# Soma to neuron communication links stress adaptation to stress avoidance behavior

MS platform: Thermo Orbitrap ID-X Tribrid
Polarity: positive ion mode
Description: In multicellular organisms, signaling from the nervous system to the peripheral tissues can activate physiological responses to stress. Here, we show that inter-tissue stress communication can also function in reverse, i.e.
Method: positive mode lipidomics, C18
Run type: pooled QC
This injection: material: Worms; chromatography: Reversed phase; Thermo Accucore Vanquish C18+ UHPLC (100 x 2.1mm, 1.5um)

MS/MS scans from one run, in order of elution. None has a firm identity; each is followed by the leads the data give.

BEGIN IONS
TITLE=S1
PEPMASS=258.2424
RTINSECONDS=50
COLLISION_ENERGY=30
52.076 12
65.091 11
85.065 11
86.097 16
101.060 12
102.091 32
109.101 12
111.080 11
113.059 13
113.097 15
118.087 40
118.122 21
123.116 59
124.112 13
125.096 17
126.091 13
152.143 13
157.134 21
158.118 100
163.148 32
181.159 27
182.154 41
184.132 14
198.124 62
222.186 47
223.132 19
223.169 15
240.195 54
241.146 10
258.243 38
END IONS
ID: Best ion formula, uncertain: C15H32NO2+. (p = 0.83) The spectrum may be mixed.
Peak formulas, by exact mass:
- m/z 258.243 C15H32NO2+ precursor
- m/z 181.159 C12H21O+
- m/z 163.148 C12H19+
- m/z 158.118 C8H16NO2+
- m/z 126.091 C7H12NO+
- m/z 125.096 C8H13O+
- m/z 124.112 C8H14N+
- m/z 123.116 C9H15+
- m/z 118.122 C6H16NO+
- m/z 118.087 C5H12NO2+
- m/z 113.097 C7H13O+
- m/z 113.059 C6H9O2+
- m/z 111.080 C7H11O+
- m/z 109.101 C8H13+
- m/z 102.091 C5H12NO+
- m/z 101.060 C5H9O2+
- m/z 86.097 C5H12N+
- m/z 85.065 C5H9O+

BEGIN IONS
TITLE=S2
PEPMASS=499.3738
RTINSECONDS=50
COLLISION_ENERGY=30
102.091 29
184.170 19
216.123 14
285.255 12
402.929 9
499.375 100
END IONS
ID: Best ion formula, uncertain: C27H51N2O6+. (p = 0.56).
Peak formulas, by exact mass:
- m/z 499.375 C27H51N2O6+ precursor
- m/z 216.123 C10H18NO4+
- m/z 184.170 C11H22NO+
- m/z 102.091 C5H12NO+
Chance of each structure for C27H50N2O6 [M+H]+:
- CCON1C(C)(C)CC(OC(=O)CCCC(=O)OC2CC(C)(C)N(OCC)C(C)(C)C2)CC1(C)C (15%)
- CCCON1C(C(C)C)CC(OC(=O)CC(=O)OC2CC(C(C)C)N(OC)C(C)(C)C2)CC1(C)C (5%)
- other (80%)

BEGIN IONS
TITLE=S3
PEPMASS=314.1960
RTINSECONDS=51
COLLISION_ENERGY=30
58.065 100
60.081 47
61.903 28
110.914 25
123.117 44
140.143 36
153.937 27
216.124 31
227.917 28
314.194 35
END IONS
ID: Best ion formula, uncertain: C16H28NO5+. (p = 0.84) The spectrum may be mixed.
Peak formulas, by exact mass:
- m/z 314.194 C16H28NO5+ precursor
- m/z 140.143 C9H18N+
- m/z 123.117 C9H15+
- m/z 60.081 C3H10N+
- m/z 58.065 C3H8N+
Chance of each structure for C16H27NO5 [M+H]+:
- CC(=O)CC(=O)OC(C)C(=O)OC1CC(C)(C)NC(C)(C)C1 (15%)
- other (85%)
